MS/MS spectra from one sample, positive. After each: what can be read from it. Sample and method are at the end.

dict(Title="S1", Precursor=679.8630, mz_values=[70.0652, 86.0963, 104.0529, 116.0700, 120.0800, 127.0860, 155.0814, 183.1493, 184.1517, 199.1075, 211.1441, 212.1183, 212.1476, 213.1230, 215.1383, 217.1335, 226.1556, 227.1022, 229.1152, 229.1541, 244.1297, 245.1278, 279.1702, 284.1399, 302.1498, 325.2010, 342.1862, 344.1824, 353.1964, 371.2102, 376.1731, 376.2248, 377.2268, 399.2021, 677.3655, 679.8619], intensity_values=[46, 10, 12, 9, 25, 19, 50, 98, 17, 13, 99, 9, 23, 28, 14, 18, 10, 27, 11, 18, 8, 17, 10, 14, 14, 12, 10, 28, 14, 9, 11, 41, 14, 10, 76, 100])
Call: Small ions: 116.0700 C5H10NO2+, 86.0963 C5H12N+, 70.0652 C4H8N+. Often a marker: 70.0652 (proline immonium); isomers are possible. No confident formula. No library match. Eluted at 6.8 min.

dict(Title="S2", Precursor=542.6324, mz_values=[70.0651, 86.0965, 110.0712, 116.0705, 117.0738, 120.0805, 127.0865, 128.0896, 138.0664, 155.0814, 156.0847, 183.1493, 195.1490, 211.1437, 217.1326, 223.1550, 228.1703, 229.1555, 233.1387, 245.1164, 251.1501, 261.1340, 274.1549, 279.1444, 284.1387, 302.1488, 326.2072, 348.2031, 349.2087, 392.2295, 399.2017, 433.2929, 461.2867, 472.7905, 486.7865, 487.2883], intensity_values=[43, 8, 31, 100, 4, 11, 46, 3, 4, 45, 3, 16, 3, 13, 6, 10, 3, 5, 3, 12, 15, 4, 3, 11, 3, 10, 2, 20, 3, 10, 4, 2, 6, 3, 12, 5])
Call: Small ions: 116.0705 C5H10NO2+, 86.0965 C5H12N+, 70.0651 C4H8N+. Often a marker: 70.0651 (proline immonium); isomers are possible. No confident formula. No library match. Eluted at 7.2 min.

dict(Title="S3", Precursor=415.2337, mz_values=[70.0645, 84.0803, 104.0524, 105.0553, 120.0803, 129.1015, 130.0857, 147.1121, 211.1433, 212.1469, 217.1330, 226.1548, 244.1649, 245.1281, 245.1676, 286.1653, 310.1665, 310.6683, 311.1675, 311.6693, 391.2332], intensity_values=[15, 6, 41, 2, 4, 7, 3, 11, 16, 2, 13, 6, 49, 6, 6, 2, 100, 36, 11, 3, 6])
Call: Small ions: 84.0803 C5H10N+, 70.0645 C4H8N+. Often a marker: 70.0645 (proline immonium); isomers are possible. No confident formula. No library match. Eluted at 3.8 min.

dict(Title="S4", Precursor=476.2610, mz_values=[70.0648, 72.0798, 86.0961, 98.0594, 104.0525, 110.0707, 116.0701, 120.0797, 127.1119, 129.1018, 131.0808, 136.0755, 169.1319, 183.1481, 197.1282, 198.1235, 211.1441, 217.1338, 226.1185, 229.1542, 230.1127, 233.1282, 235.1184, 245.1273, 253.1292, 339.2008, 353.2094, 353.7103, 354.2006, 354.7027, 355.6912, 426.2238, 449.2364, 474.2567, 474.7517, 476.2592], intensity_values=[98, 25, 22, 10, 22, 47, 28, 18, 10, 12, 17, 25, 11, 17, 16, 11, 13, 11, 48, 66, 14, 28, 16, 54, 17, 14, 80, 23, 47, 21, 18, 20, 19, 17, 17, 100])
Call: Small ions: 116.0701 C5H10NO2+, 86.0961 C5H12N+, 72.0798 C4H10N+, 70.0648 C4H8N+. Often a marker: 86.0961 (leucine or isoleucine immonium), 70.0648 (proline immonium); isomers are possible. No confident formula. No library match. Eluted at 4.6 min.

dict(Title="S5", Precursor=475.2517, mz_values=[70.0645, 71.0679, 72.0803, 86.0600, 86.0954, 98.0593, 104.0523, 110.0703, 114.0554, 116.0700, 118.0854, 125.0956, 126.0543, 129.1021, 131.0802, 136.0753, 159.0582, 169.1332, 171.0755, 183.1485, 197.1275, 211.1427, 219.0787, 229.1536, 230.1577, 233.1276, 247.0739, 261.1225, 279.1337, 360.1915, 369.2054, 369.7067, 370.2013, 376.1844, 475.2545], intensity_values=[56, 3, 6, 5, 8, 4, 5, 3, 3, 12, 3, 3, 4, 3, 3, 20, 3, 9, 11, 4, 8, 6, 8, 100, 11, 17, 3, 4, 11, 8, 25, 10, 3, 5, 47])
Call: Likely formula C24H34N4O6 ([M+H]+, ion C24H35N4O6+). Eluted at 3.6 min.
Candidates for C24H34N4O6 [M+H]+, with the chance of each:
- 11% CC(C)C(N)C(=O)N1CCCC1C(=O)NC(Cc1ccc(O)cc1)C(=O)N1CCCC1C(=O)O (in silico)
- 89% none of these

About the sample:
Species: Burkholderia
Instrument: impact
Strain: Burkholderia thailandensis E264
Extract: solid-phase extraction
Time: 24 h
Medium: LB
Study: Burkholderia trimethoprim LB
Keywords: Burkholderia, Trimethoprim
